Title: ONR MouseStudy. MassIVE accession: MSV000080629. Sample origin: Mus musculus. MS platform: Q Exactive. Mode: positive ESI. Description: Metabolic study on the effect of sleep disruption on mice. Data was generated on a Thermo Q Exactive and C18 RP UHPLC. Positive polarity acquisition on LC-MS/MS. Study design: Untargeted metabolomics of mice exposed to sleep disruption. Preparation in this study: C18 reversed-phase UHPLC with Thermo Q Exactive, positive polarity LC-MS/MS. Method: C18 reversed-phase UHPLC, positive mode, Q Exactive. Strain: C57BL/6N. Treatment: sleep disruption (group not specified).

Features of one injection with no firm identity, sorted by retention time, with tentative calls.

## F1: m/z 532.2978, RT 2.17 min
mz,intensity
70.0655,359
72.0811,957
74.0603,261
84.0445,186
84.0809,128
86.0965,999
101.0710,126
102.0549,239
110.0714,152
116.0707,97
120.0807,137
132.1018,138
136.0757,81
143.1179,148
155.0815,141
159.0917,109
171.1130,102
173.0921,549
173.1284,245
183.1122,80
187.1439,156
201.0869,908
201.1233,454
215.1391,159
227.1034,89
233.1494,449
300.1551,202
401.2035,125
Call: C23H42N5O9+; most likely C23H41N5O9 as [M+H]+. No structure assigned.
Assigned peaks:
  m/z 401.2035 C17H29N4O7+
  m/z 300.1551 C13H22N3O5+
  m/z 233.1494 C10H21N2O4+
  m/z 227.1034 C10H15N2O4+
  m/z 215.1391 C10H19N2O3+
  m/z 201.1233 C9H17N2O3+
  m/z 201.0869 C8H13N2O4+
  m/z 187.1439 C9H19N2O2+
  m/z 183.1122 C9H15N2O2+
  m/z 173.1284 C8H17N2O2+
  m/z 173.0921 C7H13N2O3+
  m/z 171.1130 C8H15N2O2+
  m/z 159.0917 C10H11N2+
  m/z 155.0815 C7H11N2O2+
  m/z 143.1179 C7H15N2O+
  m/z 136.0757 C8H10NO+
  m/z 132.1018 C6H14NO2+
  m/z 120.0807 C8H10N+
  m/z 116.0707 C5H10NO2+
  m/z 110.0714 C5H8N3+
  m/z 102.0549 C4H8NO2+
  m/z 101.0710 C4H9N2O+
  m/z 86.0965 C5H12N+
  m/z 84.0809 C5H10N+
  m/z 84.0445 C4H6NO+
  m/z 74.0603 C3H8NO+
  m/z 72.0811 C4H10N+
  m/z 70.0655 C4H8N+

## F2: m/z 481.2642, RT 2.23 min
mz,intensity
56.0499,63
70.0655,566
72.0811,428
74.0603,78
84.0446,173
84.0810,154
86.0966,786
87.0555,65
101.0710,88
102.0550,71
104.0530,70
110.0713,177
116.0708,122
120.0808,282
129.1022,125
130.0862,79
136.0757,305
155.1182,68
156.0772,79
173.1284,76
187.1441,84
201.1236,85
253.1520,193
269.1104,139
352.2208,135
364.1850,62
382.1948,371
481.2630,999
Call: Losses from the precursor: C5H7NO3 to 352.2208. By mass alone: 155.1182 C8H15N2O+, 120.0808 C8H10N+, 116.0708 C5H10NO2+, 102.0550 C4H8NO2+, 101.0710 C4H9N2O+, 87.0555 C3H7N2O+, 86.0966 C5H12N+, 84.0810 C5H10N+, 84.0446 C4H6NO+, 74.0603 C3H8NO+, 72.0811 C4H10N+, 70.0655 C4H8N+, 56.0499 C3H6N+.

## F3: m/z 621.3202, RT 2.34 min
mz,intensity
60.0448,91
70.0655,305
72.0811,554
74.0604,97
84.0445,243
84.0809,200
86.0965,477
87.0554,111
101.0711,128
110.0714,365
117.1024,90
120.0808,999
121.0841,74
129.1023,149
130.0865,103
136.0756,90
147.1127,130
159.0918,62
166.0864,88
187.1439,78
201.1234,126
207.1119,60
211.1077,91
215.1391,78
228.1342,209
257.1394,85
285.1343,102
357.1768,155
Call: Tentative composition C29H45N6O9+.
Assigned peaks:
  m/z 357.1768 C15H25N4O6+
  m/z 228.1342 C10H18N3O3+
  m/z 215.1391 C10H19N2O3+
  m/z 211.1077 C10H15N2O3+
  m/z 207.1119 C11H15N2O2+
  m/z 201.1234 C9H17N2O3+
  m/z 187.1439 C9H19N2O2+
  m/z 166.0864 C9H12NO2+
  m/z 159.0918 C10H11N2+
  m/z 147.1127 C6H15N2O2+
  m/z 136.0756 C8H10NO+
  m/z 130.0865 C6H12NO2+
  m/z 129.1023 C6H13N2O+
  m/z 120.0808 C8H10N+
  m/z 117.1024 C5H13N2O+
  m/z 110.0714 C5H8N3+
  m/z 101.0711 C4H9N2O+
  m/z 87.0554 C3H7N2O+
  m/z 86.0965 C5H12N+
  m/z 84.0809 C5H10N+
  m/z 84.0445 C4H6NO+
  m/z 74.0604 C3H8NO+
  m/z 72.0811 C4H10N+
  m/z 70.0655 C4H8N+
  m/z 60.0448 C2H6NO+

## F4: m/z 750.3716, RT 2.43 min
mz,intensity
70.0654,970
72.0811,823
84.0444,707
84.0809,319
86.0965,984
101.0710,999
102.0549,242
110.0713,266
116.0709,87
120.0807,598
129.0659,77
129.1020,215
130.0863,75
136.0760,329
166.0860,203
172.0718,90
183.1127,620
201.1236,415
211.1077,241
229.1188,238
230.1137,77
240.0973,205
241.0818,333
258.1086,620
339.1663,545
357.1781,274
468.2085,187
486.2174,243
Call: By mass alone: 136.0760 C8H10NO+, 129.0659 C5H9N2O2+, 120.0807 C8H10N+, 116.0709 C5H10NO2+, 102.0549 C4H8NO2+, 101.0710 C4H9N2O+, 86.0965 C5H12N+, 84.0809 C5H10N+, 84.0444 C4H6NO+, 72.0811 C4H10N+, 70.0654 C4H8N+.

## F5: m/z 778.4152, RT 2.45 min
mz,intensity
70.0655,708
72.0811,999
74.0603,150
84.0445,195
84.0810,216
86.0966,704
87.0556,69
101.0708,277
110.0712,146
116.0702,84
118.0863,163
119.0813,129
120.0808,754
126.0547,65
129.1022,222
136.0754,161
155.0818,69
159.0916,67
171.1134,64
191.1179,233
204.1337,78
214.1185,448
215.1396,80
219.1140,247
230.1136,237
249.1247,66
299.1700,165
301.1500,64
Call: By mass alone: 159.0916 C10H11N2+, 120.0808 C8H10N+, 119.0813 C4H11N2O2+, 118.0863 C5H12NO2+, 116.0702 C5H10NO2+, 101.0708 C4H9N2O+, 87.0556 C3H7N2O+, 86.0966 C5H12N+, 84.0810 C5H10N+, 84.0445 C4H6NO+, 74.0603 C3H8NO+, 72.0811 C4H10N+, 70.0655 C4H8N+.

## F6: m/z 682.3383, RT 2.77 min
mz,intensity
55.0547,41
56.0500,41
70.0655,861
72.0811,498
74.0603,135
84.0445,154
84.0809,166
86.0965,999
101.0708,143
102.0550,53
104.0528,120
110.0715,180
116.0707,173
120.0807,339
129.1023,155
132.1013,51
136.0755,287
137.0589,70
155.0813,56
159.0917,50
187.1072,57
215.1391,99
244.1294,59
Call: By mass alone: 159.0917 C10H11N2+, 120.0807 C8H10N+, 116.0707 C5H10NO2+, 102.0550 C4H8NO2+, 101.0708 C4H9N2O+, 86.0965 C5H12N+, 84.0809 C5H10N+, 84.0445 C4H6NO+, 74.0603 C3H8NO+, 72.0811 C4H10N+, 70.0655 C4H8N+.

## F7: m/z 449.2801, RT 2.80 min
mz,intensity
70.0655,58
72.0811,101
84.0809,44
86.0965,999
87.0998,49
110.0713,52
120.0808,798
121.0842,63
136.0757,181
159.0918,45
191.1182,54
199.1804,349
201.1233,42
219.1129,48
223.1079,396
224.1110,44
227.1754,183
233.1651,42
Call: Formula candidates: C28H37N2O3+, score 0.31. By mass alone: 120.0808 C8H10N+, 86.0965 C5H12N+, 72.0811 C4H10N+, 70.0655 C4H8N+.

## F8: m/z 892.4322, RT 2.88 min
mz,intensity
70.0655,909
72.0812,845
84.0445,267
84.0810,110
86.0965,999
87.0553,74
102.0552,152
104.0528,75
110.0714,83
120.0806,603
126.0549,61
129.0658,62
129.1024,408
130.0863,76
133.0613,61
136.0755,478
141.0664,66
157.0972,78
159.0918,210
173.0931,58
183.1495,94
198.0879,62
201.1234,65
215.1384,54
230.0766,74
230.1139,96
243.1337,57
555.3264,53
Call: By mass alone: 159.0918 C10H11N2+, 129.0658 C5H9N2O2+, 120.0806 C8H10N+, 102.0552 C4H8NO2+, 87.0553 C3H7N2O+, 86.0965 C5H12N+, 84.0810 C5H10N+, 84.0445 C4H6NO+, 72.0812 C4H10N+, 70.0655 C4H8N+.

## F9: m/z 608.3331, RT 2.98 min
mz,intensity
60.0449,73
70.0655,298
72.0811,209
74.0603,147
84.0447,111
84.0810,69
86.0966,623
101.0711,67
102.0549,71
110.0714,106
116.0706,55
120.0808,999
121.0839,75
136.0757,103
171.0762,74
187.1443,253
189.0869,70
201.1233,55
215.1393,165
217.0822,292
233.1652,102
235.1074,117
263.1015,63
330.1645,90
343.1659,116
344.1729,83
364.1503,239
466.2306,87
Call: By mass alone: 171.0762 C7H11N2O3+, 120.0808 C8H10N+, 116.0706 C5H10NO2+, 102.0549 C4H8NO2+, 101.0711 C4H9N2O+, 86.0966 C5H12N+, 84.0810 C5H10N+, 84.0447 C4H6NO+, 74.0603 C3H8NO+, 72.0811 C4H10N+, 70.0655 C4H8N+, 60.0449 C2H6NO+.

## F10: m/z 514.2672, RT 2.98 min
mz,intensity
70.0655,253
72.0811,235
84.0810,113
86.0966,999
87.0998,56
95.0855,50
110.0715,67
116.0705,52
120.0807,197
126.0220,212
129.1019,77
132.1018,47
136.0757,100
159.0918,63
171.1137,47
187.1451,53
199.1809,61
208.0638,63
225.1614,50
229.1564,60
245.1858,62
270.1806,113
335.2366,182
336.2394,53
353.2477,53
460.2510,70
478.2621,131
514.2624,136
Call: By mass alone: 159.0918 C10H11N2+, 120.0807 C8H10N+, 116.0705 C5H10NO2+, 86.0966 C5H12N+, 84.0810 C5H10N+, 72.0811 C4H10N+, 70.0655 C4H8N+.

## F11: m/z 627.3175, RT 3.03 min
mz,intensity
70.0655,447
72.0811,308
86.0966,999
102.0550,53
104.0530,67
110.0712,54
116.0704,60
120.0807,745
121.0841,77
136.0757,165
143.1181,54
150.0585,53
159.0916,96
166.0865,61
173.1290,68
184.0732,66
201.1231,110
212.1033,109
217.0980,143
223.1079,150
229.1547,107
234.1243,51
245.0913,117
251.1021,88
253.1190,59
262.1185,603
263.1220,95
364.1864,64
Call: By mass alone: 159.0916 C10H11N2+, 120.0807 C8H10N+, 116.0704 C5H10NO2+, 102.0550 C4H8NO2+, 86.0966 C5H12N+, 72.0811 C4H10N+, 70.0655 C4H8N+.

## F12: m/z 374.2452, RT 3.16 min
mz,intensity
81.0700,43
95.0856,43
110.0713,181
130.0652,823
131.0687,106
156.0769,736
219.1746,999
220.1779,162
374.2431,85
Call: C21H32N3O3+; most likely C21H31N3O3 as [M+H]+. No structure assigned.
Assigned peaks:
  m/z 374.2431 C21H32N3O3+ (precursor)
  m/z 219.1746 C15H23O+
  m/z 156.0769 C6H10N3O2+
  m/z 130.0652 C9H8N+
  m/z 110.0713 C5H8N3+
  m/z 95.0856 C7H11+
  m/z 81.0700 C6H9+
Candidates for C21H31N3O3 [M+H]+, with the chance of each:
  0.12 CC(C)(C)c1cc(CNC(Cc2cnc[nH]2)C(=O)O)cc(C(C)(C)C)c1O (in silico)
  0.03 CC(C)=CCCC(C)=CCCC(C)=CC(=O)NC(Cc1cnc[nH]1)C(=O)O (in silico)
  0.85 none of these

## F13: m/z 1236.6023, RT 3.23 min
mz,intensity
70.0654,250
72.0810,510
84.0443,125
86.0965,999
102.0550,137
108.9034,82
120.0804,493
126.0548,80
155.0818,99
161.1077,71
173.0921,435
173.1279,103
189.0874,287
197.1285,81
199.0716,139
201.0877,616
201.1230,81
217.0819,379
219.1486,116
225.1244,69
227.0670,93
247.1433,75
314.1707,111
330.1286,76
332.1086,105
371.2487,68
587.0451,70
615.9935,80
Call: By mass alone: 173.0921 C7H13N2O3+, 161.1077 C10H13N2+, 120.0804 C8H10N+, 102.0550 C4H8NO2+, 86.0965 C5H12N+, 84.0443 C4H6NO+, 72.0810 C4H10N+, 70.0654 C4H8N+.

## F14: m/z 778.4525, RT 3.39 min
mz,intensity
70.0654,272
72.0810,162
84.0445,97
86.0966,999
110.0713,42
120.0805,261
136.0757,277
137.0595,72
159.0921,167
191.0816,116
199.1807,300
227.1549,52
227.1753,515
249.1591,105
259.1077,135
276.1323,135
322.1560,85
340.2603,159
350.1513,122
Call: By mass alone: 120.0805 C8H10N+, 86.0966 C5H12N+, 84.0445 C4H6NO+, 72.0810 C4H10N+, 70.0654 C4H8N+.

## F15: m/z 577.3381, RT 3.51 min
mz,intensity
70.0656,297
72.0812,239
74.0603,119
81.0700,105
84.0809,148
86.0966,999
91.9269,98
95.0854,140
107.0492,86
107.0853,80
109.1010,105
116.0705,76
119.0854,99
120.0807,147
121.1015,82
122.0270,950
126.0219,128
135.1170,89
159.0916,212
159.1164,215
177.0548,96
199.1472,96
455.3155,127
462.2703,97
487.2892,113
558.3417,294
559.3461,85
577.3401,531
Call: By mass alone: 159.1164 C12H15+, 159.0916 C10H11N2+, 135.1170 C10H15+, 121.1015 C9H13+, 120.0807 C8H10N+, 119.0854 C9H11+, 116.0705 C5H10NO2+, 109.1010 C8H13+, 107.0853 C8H11+, 95.0854 C7H11+, 86.0966 C5H12N+, 84.0809 C5H10N+, 81.0700 C6H9+, 74.0603 C3H8NO+, 72.0812 C4H10N+, 70.0656 C4H8N+.

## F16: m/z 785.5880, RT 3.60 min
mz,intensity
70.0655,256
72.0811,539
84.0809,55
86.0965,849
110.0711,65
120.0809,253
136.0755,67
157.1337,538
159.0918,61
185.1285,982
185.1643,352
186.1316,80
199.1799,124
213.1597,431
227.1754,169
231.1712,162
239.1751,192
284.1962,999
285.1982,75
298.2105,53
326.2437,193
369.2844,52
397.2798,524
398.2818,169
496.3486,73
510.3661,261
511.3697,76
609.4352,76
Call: By mass alone: 159.0918 C10H11N2+, 120.0809 C8H10N+, 110.0711 C5H8N3+, 86.0965 C5H12N+, 84.0809 C5H10N+, 72.0811 C4H10N+, 70.0655 C4H8N+.

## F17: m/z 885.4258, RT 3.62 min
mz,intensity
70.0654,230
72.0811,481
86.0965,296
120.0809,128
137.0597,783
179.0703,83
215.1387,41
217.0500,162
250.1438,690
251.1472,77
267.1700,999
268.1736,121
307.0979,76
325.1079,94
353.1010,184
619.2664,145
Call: By mass alone: 120.0809 C8H10N+, 86.0965 C5H12N+, 72.0811 C4H10N+, 70.0654 C4H8N+.

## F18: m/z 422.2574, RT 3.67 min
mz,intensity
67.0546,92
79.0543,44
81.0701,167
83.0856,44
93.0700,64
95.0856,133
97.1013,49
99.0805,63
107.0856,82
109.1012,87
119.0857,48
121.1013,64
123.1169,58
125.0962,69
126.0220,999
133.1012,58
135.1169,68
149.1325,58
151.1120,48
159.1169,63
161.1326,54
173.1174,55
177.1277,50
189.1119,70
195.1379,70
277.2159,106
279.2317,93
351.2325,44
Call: A weak lead: FA 18:1;O2 amide of taurine, C20H39NO6S, [M+H]+.
Assigned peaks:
  m/z 279.2317 C18H31O2+
  m/z 277.2159 C18H29O2+
  m/z 195.1379 C12H19O2+
  m/z 189.1119 C9H17O4+
  m/z 177.1277 C12H17O+
  m/z 173.1174 C9H17O3+
  m/z 161.1326 C12H17+
  m/z 159.1169 C12H15+
  m/z 151.1120 C10H15O+
  m/z 149.1325 C11H17+
  m/z 135.1169 C10H15+
  m/z 133.1012 C10H13+
  m/z 126.0220 C2H8NO3S+
  m/z 125.0962 C8H13O+
  m/z 123.1169 C9H15+
  m/z 121.1013 C9H13+
  m/z 119.0857 C9H11+
  m/z 109.1012 C8H13+
  m/z 107.0856 C8H11+
  m/z 99.0805 C6H11O+
  m/z 97.1013 C7H13+
  m/z 95.0856 C7H11+
  m/z 93.0700 C7H9+
  m/z 83.0856 C6H11+
  m/z 81.0701 C6H9+
  m/z 79.0543 C6H7+
  m/z 67.0546 C5H7+

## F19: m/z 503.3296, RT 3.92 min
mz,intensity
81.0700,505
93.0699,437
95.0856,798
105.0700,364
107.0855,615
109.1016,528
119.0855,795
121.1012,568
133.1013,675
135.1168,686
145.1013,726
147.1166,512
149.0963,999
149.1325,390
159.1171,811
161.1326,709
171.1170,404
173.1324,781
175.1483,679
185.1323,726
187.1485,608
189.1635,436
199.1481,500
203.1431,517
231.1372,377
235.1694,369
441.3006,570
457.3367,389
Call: Formula candidates: C37H43O+, score 0.10. By mass alone: 173.1324 C13H17+, 171.1170 C13H15+, 161.1326 C12H17+, 159.1171 C12H15+, 149.1325 C11H17+, 149.0963 C10H13O+, 147.1166 C11H15+, 145.1013 C11H13+, 135.1168 C10H15+, 133.1013 C10H13+, 121.1012 C9H13+, 119.0855 C9H11+, 109.1016 C8H13+, 107.0855 C8H11+, 105.0700 C8H9+, 95.0856 C7H11+, 93.0699 C7H9+, 81.0700 C6H9+.
